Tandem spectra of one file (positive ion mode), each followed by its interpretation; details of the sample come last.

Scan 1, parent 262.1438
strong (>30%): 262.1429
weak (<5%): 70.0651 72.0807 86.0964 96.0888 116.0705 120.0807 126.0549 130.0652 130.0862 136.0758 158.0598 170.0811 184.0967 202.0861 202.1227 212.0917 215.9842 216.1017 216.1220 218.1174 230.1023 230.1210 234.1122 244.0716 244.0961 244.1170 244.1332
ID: Likely formula C15H19NO3 ([M+H]+, ion C15H20NO3+). RT 7.1 min.
Peak formulas, by exact mass: 262.1429 C15H20NO3+ precursor | 244.1332 C15H18NO2+ | 234.1122 C13H16NO3+ | 218.1174 C13H16NO2+ | 216.1017 C13H14NO2+ | 202.1227 C13H16NO+ | 202.0861 C12H12NO2+ | 184.0967 C9H14NO3+ | 170.0811 C8H12NO3+ | 158.0598 C10H8NO+ | 136.0758 C8H10NO+ | 130.0862 C6H12NO2+ | 130.0652 C9H8N+ | 126.0549 C6H8NO2+ | 120.0807 C8H10N+ | 116.0705 C5H10NO2+ | 86.0964 C5H12N+ | 72.0807 C4H10N+ | 70.0651 C4H8N+

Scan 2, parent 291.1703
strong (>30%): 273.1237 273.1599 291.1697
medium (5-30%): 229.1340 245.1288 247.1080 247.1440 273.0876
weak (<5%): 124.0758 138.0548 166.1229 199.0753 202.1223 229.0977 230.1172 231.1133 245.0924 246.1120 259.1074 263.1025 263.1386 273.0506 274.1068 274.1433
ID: Ion formula probably C16H23N2O3+. This ion alone may not settle the call. RT 7.3 min.
Peak formulas, by exact mass: 291.1697 C16H23N2O3+ precursor | 274.1433 C16H20NO3+ | 273.1599 C16H21N2O2+ | 263.1386 C14H19N2O3+ | 247.1440 C14H19N2O2+ | 247.1080 C13H15N2O3+ | 246.1120 C14H16NO3+ | 245.1288 C14H17N2O2+ | 231.1133 C13H15N2O2+ | 230.1172 C14H16NO2+ | 229.1340 C14H17N2O+ | 229.0977 C13H13N2O2+ | 202.1223 C13H16NO+ | 199.0753 C13H11O2+ | 166.1229 C10H16NO+ | 138.0548 C7H8NO2+ | 124.0758 C7H10NO+

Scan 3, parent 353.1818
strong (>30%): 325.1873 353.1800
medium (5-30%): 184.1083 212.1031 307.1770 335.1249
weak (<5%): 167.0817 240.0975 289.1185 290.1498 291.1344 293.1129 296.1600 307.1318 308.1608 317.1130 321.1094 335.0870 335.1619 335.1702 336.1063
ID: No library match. No confident formula. Neutral losses: CO to 325.1873, CH3NO to 308.1608, CH2O2 to 307.1770. Low-mass fragments fit 167.0817 C8H11N2O2+. RT 7.1 min.

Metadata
Listed for the study as a whole: Synechococcus, environmental samples
MS platform: Q Exactive HF
Preparation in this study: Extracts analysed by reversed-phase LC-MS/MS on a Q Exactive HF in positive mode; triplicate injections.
Method: positive mode LC-MS/MS, Q Exactive HF
Project: DOM Interlab-LCMS 2021 - Lab24
MassIVE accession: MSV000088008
